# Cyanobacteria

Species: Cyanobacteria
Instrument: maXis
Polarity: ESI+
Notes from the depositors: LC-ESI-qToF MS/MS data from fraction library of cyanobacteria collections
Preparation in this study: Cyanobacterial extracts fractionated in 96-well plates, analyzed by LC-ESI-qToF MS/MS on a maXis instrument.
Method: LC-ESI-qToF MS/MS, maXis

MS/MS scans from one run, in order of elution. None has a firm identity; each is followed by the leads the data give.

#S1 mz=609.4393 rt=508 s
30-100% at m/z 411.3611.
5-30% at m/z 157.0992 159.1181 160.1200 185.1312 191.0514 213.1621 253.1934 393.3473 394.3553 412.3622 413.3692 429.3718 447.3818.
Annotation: Best ion formula, uncertain: C35H61O8+. Confidence 0.56.
Peaks: 157.0992 C12H13+ | 159.1181 C12H15+ | 185.1312 C14H17+ | 213.1621 C16H21+ | 253.1934 C19H25+ | 411.3611 C29H47O+ | 429.3718 C29H49O2+ | 447.3818 C29H51O3+

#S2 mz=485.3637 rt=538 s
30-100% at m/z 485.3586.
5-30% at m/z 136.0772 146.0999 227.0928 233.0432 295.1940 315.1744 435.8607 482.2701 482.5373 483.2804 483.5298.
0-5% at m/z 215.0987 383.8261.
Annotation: Best ion formula, uncertain: C29H50NaO4+. This ion alone may not settle the call.

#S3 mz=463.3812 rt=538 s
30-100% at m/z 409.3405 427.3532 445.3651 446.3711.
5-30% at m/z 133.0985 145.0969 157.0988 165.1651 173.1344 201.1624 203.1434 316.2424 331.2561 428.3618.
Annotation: Best ion formula, uncertain: C29H51O4+. Confidence 0.53.
Peaks: 165.1651 C12H21+ | 173.1344 C13H17+ | 201.1624 C15H21+ | 203.1434 C14H19O+ | 427.3532 C29H47O2+ | 445.3651 C29H49O3+

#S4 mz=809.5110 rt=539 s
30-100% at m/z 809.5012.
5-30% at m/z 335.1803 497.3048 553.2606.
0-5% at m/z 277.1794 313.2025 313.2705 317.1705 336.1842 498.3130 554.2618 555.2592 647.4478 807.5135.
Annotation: Best ion formula, uncertain: C46H75NaO8P+. This ion alone may not settle the call.

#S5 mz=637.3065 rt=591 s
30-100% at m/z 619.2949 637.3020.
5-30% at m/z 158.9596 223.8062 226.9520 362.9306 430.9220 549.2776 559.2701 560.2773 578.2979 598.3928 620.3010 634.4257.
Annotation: Composition C37H41N4O6+; not identified further. A better scan would help confirm this.

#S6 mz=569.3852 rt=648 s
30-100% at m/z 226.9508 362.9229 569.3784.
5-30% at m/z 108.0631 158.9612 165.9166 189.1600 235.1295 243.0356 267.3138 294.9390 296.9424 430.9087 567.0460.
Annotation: Best ion formula, uncertain: C33H54NaO6+. This ion alone may not settle the call. Some main peaks are unassigned, so the spectrum may be mixed.
